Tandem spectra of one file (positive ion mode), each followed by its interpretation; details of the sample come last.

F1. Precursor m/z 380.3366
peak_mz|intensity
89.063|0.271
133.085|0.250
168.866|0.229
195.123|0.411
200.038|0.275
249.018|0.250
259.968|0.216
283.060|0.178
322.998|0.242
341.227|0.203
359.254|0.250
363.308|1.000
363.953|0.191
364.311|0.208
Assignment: [M+NH4]+ of C20H42O5; probably 3,6,9,12-Tetraoxatetracosan-1-ol, CCCCCCCCCCCCOCCOCCOCCOCCO or a near isomer. Much of the strong signal is not assigned to this ion. Elutes at 6.6 min.

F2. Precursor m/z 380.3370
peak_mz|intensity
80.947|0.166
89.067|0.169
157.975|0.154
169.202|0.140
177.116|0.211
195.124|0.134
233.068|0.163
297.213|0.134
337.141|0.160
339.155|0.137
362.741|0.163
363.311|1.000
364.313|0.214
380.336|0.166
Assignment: Best ion formula, uncertain: C20H46NO5+. A better scan would help confirm this. Much of the strong signal is not assigned to this ion. Elutes at 6.6 min.

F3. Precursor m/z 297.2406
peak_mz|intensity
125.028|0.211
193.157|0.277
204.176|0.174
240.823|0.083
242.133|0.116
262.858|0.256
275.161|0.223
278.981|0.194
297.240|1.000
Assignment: The ion is C18H33O3+. A better scan would help confirm this. Much of the strong signal is not assigned to this ion. Elutes at 6.6 min.

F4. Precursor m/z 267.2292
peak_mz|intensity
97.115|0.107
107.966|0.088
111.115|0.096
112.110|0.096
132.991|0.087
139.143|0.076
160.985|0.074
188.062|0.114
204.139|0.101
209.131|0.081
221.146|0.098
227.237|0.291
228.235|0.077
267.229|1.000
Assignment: Unknown. Elutes at 6.6 min.

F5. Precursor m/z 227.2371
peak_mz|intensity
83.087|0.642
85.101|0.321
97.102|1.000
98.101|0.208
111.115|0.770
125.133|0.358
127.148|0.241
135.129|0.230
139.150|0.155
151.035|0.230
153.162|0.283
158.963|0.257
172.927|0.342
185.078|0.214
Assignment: Unassigned. Elutes at 6.7 min.

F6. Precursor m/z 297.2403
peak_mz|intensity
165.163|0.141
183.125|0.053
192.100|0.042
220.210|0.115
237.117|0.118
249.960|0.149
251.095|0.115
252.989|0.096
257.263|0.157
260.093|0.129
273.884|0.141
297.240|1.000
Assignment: The ion is C18H33O3+. A better scan would help confirm this. Elutes at 6.7 min.

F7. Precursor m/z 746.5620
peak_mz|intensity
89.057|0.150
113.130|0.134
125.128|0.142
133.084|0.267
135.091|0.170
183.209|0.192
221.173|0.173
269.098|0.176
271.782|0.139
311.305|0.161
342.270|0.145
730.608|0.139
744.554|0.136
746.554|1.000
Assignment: Best ion formula, uncertain: C37H80NO13+. Much of the strong signal is not assigned to this ion. Elutes at 6.7 min.

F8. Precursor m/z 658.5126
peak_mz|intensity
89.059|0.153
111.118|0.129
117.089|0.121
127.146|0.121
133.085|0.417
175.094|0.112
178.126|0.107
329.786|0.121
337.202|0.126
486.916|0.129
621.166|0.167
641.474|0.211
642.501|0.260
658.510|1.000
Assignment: Best ion formula, uncertain: C33H72NO11+. Elutes at 6.7 min.

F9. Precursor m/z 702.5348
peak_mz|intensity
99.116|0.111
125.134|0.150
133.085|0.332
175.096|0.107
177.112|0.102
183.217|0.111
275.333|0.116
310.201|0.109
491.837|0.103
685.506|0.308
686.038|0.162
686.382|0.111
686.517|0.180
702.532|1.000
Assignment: Mass differences fit NH3 to 685.506. Tentative formulas, best first: C42H72NO7+ 0.14. Elutes at 6.7 min.

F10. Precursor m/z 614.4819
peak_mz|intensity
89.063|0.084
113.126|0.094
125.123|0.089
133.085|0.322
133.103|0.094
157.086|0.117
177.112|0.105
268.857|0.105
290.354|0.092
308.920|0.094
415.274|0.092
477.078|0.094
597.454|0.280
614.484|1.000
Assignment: Best ion formula, uncertain: C31H68NO10+. Elutes at 6.8 min.

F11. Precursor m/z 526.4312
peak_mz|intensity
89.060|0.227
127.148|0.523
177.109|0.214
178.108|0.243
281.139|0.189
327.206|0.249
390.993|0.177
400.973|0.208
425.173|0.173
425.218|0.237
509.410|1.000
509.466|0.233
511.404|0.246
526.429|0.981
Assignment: Best ion formula, uncertain: C27H60NO8+. The call may need more than this one scan. Much of the strong signal is not assigned to this ion. Elutes at 6.8 min.

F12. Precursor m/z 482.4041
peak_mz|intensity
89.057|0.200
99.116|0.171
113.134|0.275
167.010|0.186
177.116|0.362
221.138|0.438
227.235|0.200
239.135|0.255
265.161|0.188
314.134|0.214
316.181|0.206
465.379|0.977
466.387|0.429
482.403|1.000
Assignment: Best ion formula, uncertain: C25H56NO7+. The call may need more than this one scan. Elutes at 6.8 min.

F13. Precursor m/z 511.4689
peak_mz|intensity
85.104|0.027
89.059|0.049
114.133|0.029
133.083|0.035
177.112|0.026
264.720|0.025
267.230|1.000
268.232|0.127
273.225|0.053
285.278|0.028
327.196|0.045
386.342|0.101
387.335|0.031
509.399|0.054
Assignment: Tentative formulas, best first: C32H63O4+ 0.20. Elutes at 6.8 min.

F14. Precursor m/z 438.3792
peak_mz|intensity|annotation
85.099|0.109|
89.059|0.188|
129.050|0.114|
133.085|0.230|
155.102|0.121|
177.113|0.159|
195.124|0.202|C8H19O5+
239.145|0.262|
240.163|0.107|
269.232|0.128|
315.284|0.133|
421.353|1.000|C23H49O6+
422.357|0.242|
438.376|0.361|C23H52NO6+ (precursor)
Assignment: C23H52NO6+; most likely C23H48O6 as [M+NH4]+. No structure assigned. Class: Organooxygen compounds. A better scan would help confirm this. (p = 0.91). Elutes at 6.8 min.
Candidates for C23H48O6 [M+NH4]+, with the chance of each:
- 34% 2-[2-[2-[2-(2-tridecoxyethoxy)ethoxy]ethoxy]ethoxy]ethanol, CCCCCCCCCCCCCOCCOCCOCCOCCOCCO
- 3% CCCCCCCCCCC(C)COCCOCCOCCOCCOCCO (in silico)
- 63% other

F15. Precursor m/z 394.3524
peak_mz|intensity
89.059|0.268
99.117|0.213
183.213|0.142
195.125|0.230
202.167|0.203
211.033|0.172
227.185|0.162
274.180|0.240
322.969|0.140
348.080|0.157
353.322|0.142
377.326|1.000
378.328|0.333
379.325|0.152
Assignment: The ion is C21H48NO5+. A better scan would help confirm this. Much of the strong signal is not assigned to this ion. Elutes at 6.8 min.

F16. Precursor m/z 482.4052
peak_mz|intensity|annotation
89.062|0.080|
99.120|0.122|
133.087|0.340|
177.112|0.235|
179.123|0.074|
195.136|0.076|C12H19O2+
221.138|0.088|
283.178|0.104|
465.380|1.000|C25H53O7+
465.466|0.095|
466.380|0.371|
467.386|0.139|
476.077|0.075|
482.405|0.717|C25H56NO7+ (precursor)
Assignment: Best ion formula, uncertain: C25H56NO7+. The call may need more than this one scan. (p = 0.69). Elutes at 6.8 min.
Candidates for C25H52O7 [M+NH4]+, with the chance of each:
- 16% CCCCCCCCCCCCCOCCOCCOCCOCCOCCOCCO
- 3% CCCCCCCCCCCC(C)OCCOCCOCCOCCOCCOCCO (in silico)
- 81% other

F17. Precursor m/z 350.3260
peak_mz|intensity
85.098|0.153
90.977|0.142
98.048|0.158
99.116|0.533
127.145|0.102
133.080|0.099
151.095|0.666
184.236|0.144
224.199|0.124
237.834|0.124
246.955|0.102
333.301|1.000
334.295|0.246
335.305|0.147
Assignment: Best ion formula, uncertain: C19H44NO4+. A better scan would help confirm this. Elutes at 6.9 min.

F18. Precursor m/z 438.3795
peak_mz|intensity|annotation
89.060|0.069|
99.118|0.058|C7H15+
112.930|0.055|
113.132|0.056|C8H17+
133.085|0.143|
135.099|0.055|
183.214|0.072|
195.118|0.054|
232.926|0.055|
239.154|0.224|
421.353|1.000|C23H49O6+
422.359|0.336|
423.357|0.140|
438.376|0.235|C23H52NO6+ (precursor)
Assignment: Best ion formula, uncertain: C23H52NO6+. The call may need more than this one scan. (p = 0.53). Elutes at 6.9 min.
Candidates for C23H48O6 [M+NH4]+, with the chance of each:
- 13% 2-[2-[2-[2-(2-tridecoxyethoxy)ethoxy]ethoxy]ethoxy]ethanol, CCCCCCCCCCCCCOCCOCCOCCOCCOCCO
- 87% other

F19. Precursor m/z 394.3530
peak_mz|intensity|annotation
85.100|0.096|C6H13+
86.103|0.095|
89.058|0.209|
113.132|0.184|C8H17+
125.039|0.110|
133.087|0.186|
133.112|0.112|
151.098|0.098|C6H15O4+
195.124|0.344|C8H19O5+
217.159|0.103|
315.288|0.103|C19H39O3+
377.327|1.000|C21H45O5+
377.392|0.214|
378.329|0.409|
Assignment: C21H48NO5+; most likely C21H44O5 as [M+NH4]+. No structure assigned. Class: Organooxygen compounds. A better scan would help confirm this. (p = 0.92). Elutes at 6.9 min.
Candidates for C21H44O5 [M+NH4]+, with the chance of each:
- 21% 2-[2-[2-(2-tridecoxyethoxy)ethoxy]ethoxy]ethanol, CCCCCCCCCCCCCOCCOCCOCCOCCO
- 9% 2-[2-[2-[2-(11-methyldodecoxy)ethoxy]ethoxy]ethoxy]ethanol, CC(C)CCCCCCCCCCOCCOCCOCCOCCO
- 3% CCCCCCCCCC(C)CCOCCOCCOCCOCCO (in silico)
- 67% other

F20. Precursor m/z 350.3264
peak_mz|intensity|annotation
81.871|0.142|
85.102|0.164|C6H13+
89.060|0.212|
107.069|0.129|C4H11O3+
113.131|0.132|C8H17+
127.151|0.223|
128.948|0.156|
133.089|0.185|
151.096|1.000|C6H15O4+
218.864|0.129|
271.265|0.134|C17H35O2+
313.212|0.132|
333.300|0.900|C19H41O4+
334.305|0.390|
Assignment: Tentatively 2-[2-(2-tridecoxyethoxy)ethoxy]ethanol, CCCCCCCCCCCCCOCCOCCOCCO or a related isomer (C19H40O4, [M+NH4]+). Class: Organooxygen compounds. (p = 0.69). Elutes at 6.9 min.
Candidates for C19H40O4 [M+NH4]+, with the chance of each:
- 69% 2-[2-(2-tridecoxyethoxy)ethoxy]ethanol, CCCCCCCCCCCCCOCCOCCOCCO
- 31% other

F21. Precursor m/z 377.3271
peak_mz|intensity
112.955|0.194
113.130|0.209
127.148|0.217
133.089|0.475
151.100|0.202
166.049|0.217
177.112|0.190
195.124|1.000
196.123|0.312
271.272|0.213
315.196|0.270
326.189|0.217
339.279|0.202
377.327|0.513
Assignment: C21H45O5+; most likely C21H44O5 as [M+H]+. No structure assigned. Much of the strong signal is not assigned to this ion. Elutes at 6.9 min.

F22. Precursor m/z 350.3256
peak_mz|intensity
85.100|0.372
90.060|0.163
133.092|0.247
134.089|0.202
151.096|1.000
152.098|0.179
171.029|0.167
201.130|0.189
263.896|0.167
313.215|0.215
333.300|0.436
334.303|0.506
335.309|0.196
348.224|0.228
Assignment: Best ion formula, uncertain: C19H44NO4+. Much of the strong signal is not assigned to this ion. Elutes at 6.9 min.

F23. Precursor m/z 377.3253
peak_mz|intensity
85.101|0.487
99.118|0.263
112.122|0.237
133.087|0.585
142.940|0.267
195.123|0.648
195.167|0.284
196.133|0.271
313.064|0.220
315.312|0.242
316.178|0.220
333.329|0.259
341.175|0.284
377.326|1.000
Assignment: Best ion formula, uncertain: C21H45O5+. A better scan would help confirm this. Much of the strong signal is not assigned to this ion. Elutes at 6.9 min.

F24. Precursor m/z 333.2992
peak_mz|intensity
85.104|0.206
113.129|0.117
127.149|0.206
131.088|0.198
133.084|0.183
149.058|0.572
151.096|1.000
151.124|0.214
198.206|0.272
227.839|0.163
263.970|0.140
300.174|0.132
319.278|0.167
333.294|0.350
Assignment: [M+H]+ of C19H40O4; probably 2-[2-(2-tridecoxyethoxy)ethoxy]ethanol, CCCCCCCCCCCCCOCCOCCOCCO or a near isomer. Elutes at 6.9 min.

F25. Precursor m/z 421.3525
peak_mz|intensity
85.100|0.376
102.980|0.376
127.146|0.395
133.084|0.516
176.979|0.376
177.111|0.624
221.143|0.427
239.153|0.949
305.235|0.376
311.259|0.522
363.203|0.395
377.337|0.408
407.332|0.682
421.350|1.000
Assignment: Best ion formula, uncertain: C23H49O6+. A better scan would help confirm this. Much of the strong signal is not assigned to this ion. Elutes at 6.9 min.

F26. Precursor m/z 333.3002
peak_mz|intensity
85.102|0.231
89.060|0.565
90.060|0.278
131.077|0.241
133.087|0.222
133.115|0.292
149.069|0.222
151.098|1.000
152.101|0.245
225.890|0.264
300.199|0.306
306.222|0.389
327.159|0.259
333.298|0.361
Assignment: C19H41O4+; most likely C19H40O4 as [M+H]+. No structure assigned. Elutes at 6.9 min.

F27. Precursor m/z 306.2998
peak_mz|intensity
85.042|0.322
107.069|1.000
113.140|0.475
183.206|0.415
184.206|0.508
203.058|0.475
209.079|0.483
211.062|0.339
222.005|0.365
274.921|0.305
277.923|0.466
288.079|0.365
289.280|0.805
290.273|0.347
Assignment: Best ion formula, uncertain: C17H40NO3+. This ion alone may not settle the call. Much of the strong signal is not assigned to this ion. Elutes at 7.0 min.

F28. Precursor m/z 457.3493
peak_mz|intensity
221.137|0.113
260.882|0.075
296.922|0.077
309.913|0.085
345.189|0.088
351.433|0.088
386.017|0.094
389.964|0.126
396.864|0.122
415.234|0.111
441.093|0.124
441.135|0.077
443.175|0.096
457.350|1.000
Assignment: Best ion formula, uncertain: C24H50NaO6+. This ion alone may not settle the call. Elutes at 7.1 min.

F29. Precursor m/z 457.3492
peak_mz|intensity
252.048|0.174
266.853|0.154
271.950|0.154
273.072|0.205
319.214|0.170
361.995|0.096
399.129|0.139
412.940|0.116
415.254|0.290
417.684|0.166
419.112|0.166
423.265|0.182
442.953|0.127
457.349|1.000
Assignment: Best ion formula, uncertain: C24H50NaO6+. This ion alone may not settle the call. Much of the strong signal is not assigned to this ion. Elutes at 7.1 min.

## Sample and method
Organism listed for the study: Homo sapiens
Acquired on: maXis
Method: UPLC-Q-TOF maXis positive mode
Material: personal beauty product
Study: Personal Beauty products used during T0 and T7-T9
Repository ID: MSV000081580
